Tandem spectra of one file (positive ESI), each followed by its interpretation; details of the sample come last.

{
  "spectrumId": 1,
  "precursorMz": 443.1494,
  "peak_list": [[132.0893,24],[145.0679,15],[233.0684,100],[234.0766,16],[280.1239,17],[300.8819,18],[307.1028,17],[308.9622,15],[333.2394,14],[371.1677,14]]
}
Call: Tentative formulas, best first: C20H28KN4O3S+ (81% of fragment height). Top candidate: [M+K]+ of C20H28N4O3S. Assuming C20H28KN4O3S+: assigned ions: 371.1677 C18H28KN4S+, 280.1239 C12H23KN3S+, 145.0679 C7H13OS+. Eluted at 161 s.

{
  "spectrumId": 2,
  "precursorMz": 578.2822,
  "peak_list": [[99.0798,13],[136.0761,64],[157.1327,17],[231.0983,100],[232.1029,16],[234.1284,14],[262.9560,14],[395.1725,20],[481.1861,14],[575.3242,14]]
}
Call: Best ion formula, uncertain: C27H40N5O9+. Eluted at 190 s.
Structure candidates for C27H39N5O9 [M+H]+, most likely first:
  CC(C)CC(NC(=O)C(C)N)C(=O)NC(Cc1ccc(O)cc1)C(=O)N1CCCC1C(=O)NC(CC(=O)O)C(=O)O (in silico) (0.10)
  CC(C)CC(NC(=O)C(CC(=O)O)NC(=O)C(N)Cc1ccc(O)cc1)C(=O)NC(C)C(=O)N1CCCC1C(=O)O (0.04)
  other (0.86)
Fragment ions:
  99.0798: C6H11O+
  136.0761: C8H10NO+
  157.1327: C8H17N2O+
  231.0983: C9H15N2O5+
  234.1284: C17H16N+
  481.1861: C25H27N3O7+•

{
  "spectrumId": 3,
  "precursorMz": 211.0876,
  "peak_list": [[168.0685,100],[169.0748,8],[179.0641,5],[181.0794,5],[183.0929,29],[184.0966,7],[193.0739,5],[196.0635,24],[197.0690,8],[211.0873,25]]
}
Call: Likely formula C13H10N2O ([M+H]+, ion C13H11N2O+). A better scan would help confirm this. Eluted at 191 s.
Structure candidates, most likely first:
  Pyocyanin, C[n+]1c2ccccc2nc2c([O-])cccc21 as [M+H]+ (0.21)
  C[n+]1c2ccccc2nc2cc(O)ccc21 as [M]+ (0.05)
  other (0.74)
Fragment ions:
  168.0685: C11H8N2+•
  196.0635: C12H8N2O+•
  211.0873: C13H11N2O+ precursor

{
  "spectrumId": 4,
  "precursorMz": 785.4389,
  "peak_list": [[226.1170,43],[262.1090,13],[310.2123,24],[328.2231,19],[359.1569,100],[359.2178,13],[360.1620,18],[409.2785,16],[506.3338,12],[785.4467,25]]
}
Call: Likely formula C35H60N8O12 ([M+H]+, ion C35H61N8O12+). A better scan would help confirm this. Eluted at 204 s.
Fragment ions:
  310.2123: C16H28N3O3+
  785.4467: C35H61N8O12+ precursor

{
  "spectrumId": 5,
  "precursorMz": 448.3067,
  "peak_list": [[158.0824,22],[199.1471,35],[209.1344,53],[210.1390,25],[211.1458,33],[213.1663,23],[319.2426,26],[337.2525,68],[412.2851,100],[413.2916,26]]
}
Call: Likely glycocholic acid, CC(CCC(=O)NCC(=O)O)C1CCC2C3C(O)CC4CC(O)CCC4(C)C3CC(O)C12C (C26H43NO6, [M+H-H2O]+). Eluted at 303 s.

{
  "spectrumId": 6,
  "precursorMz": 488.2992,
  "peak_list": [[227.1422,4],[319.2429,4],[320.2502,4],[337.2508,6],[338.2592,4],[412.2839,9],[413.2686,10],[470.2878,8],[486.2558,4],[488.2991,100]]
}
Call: [M+Na]+ of C26H43NO6; best candidate, uncertain: glycocholic acid, CC(CCC(=O)NCC(=O)O)C1CCC2C3C(O)CC4CC(O)CCC4(C)C3CC(O)C12C. Eluted at 303 s.
Structure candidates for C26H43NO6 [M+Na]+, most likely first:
  glycocholic acid, CC(CCC(=O)NCC(=O)O)C1CCC2C3C(O)CC4CC(O)CCC4(C)C3CC(O)C12C (0.61)
  CC(CCC(=O)NCC(=O)O)C1CCC2C3(O)CCC4CC(O)CCC4(C)C3CC(O)C12C (0.06)
  other (0.33)
Fragment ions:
  227.1422: C16H19O+
  319.2429: C24H31+
  320.2502: C24H32+•
  470.2878: C26H41NNaO5+ (loss of H2O)
  488.2991: C26H43NNaO6+ precursor

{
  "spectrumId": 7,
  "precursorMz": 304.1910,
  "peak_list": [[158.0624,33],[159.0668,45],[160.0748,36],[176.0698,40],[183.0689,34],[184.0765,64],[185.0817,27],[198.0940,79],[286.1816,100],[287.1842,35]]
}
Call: Neutral losses: H2O to 286.1816. Eluted at 329 s.

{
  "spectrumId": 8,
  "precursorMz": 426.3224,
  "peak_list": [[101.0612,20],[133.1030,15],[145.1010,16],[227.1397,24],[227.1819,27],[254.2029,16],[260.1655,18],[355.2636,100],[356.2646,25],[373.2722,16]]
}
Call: [M+NH4]+ of C24H40O5; a weak lead is cholic acid, CC(CCC(=O)O)C1CCC2C3C(O)CC4CC(O)CCC4(C)C3CC(O)C12C or something close to it. Eluted at 332 s.

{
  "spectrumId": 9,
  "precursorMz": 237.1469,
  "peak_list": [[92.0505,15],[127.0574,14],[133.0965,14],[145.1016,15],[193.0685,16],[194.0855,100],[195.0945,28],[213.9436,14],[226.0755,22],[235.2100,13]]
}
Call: Small ions: 145.1016 C11H13+. Eluted at 354 s.

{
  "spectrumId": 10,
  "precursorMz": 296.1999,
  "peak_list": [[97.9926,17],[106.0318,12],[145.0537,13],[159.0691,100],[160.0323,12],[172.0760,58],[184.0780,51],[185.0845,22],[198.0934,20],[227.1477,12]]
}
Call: The ion is C20H26NO+. Eluted at 392 s.

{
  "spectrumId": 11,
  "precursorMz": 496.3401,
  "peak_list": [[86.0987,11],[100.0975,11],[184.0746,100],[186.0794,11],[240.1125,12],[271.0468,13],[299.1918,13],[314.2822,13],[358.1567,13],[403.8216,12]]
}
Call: Best ion formula, uncertain: C24H51NO7P+. Eluted at 402 s.
Fragment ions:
  184.0746: C12H10NO+
  314.2822: C22H36N+

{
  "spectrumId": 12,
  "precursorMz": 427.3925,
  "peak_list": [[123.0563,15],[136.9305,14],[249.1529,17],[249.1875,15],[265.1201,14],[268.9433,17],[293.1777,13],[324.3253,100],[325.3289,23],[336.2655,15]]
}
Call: Best ion formula, uncertain: C25H51N2O3+. A better scan would help confirm this. Much of the strong signal is not assigned to this ion. Eluted at 411 s.

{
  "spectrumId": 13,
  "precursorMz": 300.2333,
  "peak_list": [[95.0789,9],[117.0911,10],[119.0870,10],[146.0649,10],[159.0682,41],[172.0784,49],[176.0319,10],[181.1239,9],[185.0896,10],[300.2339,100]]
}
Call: Best ion formula, uncertain: C20H30NO+. Eluted at 424 s.

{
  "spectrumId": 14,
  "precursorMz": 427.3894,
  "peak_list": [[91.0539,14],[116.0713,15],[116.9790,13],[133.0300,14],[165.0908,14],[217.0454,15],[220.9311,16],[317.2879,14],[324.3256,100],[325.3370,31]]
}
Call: Best ion formula, uncertain: C25H51N2O3+. A better scan would help confirm this. Eluted at 442 s.

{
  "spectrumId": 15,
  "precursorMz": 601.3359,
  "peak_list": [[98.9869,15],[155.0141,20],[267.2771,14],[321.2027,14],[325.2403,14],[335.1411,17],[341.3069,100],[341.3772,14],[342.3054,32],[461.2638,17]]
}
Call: A weak lead: LPI 18:0, C27H53O12P, [M+H]+. Eluted at 445 s.
Fragment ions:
  341.3069: C21H41O3+
  341.3772: C23H49O+

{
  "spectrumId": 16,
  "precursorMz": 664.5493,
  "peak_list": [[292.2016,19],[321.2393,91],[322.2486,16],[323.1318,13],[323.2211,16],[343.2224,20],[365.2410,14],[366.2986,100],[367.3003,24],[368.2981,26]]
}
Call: Best ion formula, uncertain: C40H74NO6+. A better scan would help confirm this. Eluted at 468 s.
Fragment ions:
  292.2016: C18H28O3+•
  321.2393: C20H33O3+
  322.2486: C20H34O3+•
  323.2211: C19H31O4+
  366.2986: C22H40NO3+

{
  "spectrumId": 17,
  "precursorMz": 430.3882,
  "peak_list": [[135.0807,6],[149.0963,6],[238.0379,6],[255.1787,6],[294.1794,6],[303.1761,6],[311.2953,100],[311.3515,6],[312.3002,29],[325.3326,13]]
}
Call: Best ion formula, uncertain: C25H52NO4+. Eluted at 484 s.
Fragment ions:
  135.0807: C9H11O+
  149.0963: C10H13O+
  311.2953: C20H39O2+

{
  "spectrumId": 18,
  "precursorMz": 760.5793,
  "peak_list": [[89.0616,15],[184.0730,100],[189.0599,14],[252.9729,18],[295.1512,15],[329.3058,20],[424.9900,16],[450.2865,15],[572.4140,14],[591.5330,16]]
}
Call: The ion is C42H83NO8P+. A better scan would help confirm this. Eluted at 504 s.

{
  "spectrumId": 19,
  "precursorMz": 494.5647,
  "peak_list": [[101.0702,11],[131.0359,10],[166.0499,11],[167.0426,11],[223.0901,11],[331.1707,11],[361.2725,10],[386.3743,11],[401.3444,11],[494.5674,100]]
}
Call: Best ion formula, uncertain: C34H72N+. A better scan would help confirm this. Eluted at 515 s.

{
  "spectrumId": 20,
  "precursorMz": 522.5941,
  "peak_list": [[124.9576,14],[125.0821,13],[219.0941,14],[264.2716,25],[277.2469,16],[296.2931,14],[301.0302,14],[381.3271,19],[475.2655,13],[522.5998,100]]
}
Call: Best ion formula, uncertain: C36H76N+. A better scan would help confirm this. Much of the strong signal is not assigned to this ion. Eluted at 528 s.

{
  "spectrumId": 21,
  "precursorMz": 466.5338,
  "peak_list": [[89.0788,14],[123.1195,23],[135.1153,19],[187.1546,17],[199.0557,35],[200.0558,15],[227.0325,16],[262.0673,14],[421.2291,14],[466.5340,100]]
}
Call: Best ion formula, uncertain: C32H68N+. Much of the strong signal is not assigned to this ion. Eluted at 545 s.

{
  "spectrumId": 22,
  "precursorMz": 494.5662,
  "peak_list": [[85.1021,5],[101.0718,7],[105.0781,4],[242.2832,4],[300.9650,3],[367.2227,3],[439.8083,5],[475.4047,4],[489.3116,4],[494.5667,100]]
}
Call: Best ion formula, uncertain: C34H72N+. Eluted at 546 s.

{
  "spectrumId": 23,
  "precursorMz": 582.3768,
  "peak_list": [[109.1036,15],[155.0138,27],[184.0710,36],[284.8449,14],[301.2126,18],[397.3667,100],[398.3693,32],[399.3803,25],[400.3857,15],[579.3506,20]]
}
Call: A weak lead: PS O-22:0, C28H56NO9P, [M+H]+. Eluted at 549 s.

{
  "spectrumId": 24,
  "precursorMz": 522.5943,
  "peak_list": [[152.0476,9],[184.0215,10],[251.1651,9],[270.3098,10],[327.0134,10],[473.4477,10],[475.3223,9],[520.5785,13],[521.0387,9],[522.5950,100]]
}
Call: Best ion formula, uncertain: C36H76N+. A better scan would help confirm this. Eluted at 551 s.

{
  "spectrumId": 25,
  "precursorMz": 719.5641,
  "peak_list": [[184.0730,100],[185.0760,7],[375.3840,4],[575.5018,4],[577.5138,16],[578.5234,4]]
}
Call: Probably SM 34:1;O3, C39H79N2O7P, as [M+H]+. A better scan would help confirm this. Eluted at 556 s.
Fragment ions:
  184.0730: C5H15NO4P+
  578.5234: C33H73NO4P+

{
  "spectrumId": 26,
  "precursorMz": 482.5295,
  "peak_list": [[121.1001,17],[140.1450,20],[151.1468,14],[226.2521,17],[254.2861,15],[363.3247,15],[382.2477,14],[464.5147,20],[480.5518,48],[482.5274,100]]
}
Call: Best ion formula, uncertain: C32H68NO+. A better scan would help confirm this. Eluted at 569 s.

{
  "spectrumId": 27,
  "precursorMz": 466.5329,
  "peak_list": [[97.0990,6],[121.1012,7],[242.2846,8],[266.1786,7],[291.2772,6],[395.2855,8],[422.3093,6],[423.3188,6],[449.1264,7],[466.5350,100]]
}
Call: Best ion formula, uncertain: C32H68N+. A better scan would help confirm this. Eluted at 576 s.

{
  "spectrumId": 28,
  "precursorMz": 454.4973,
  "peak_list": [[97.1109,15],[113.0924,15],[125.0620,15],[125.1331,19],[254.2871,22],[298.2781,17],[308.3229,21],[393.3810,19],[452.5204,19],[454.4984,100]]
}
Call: Best ion formula, uncertain: C30H64NO+. A better scan would help confirm this. Much of the strong signal is not assigned to this ion. Eluted at 586 s.

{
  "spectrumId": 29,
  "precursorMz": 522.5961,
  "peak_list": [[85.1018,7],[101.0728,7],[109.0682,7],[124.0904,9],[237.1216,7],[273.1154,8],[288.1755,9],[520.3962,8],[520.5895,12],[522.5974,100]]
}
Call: Best ion formula, uncertain: C36H76N+. A better scan would help confirm this. Eluted at 587 s.

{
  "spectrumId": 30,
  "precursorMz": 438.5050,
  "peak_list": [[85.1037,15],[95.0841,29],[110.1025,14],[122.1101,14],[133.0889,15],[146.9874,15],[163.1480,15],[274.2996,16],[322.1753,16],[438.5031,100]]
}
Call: Best ion formula, uncertain: C30H64N+. A better scan would help confirm this. Much of the strong signal is not assigned to this ion. Eluted at 589 s.

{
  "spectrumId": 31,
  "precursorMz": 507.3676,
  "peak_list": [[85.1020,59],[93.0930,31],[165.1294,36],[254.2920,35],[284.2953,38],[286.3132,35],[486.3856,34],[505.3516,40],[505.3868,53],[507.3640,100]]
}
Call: Best ion formula, uncertain: C30H51O6+. Much of the strong signal is not assigned to this ion. Eluted at 593 s.

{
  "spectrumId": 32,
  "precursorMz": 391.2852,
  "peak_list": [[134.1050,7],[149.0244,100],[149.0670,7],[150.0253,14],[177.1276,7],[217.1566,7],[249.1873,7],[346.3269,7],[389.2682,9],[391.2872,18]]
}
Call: Best ion formula, uncertain: C24H39O4+. Eluted at 603 s.

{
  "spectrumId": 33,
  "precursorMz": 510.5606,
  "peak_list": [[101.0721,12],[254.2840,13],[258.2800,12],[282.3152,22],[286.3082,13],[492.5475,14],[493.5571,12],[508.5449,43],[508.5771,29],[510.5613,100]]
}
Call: Best ion formula, uncertain: C34H72NO+. Eluted at 617 s.

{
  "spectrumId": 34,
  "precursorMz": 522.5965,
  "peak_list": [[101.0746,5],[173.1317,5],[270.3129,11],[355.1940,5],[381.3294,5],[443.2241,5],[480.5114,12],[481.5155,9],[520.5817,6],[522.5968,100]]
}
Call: Best ion formula, uncertain: C36H76N+. Eluted at 618 s.

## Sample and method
Species: Pseudomonas aeruginosa
Mass spectrometer: maXis
Treatment: no bicarbonate (control)
Strain: PAO1
Title: Bicarbonate and Pseudomonas 3D
MassIVE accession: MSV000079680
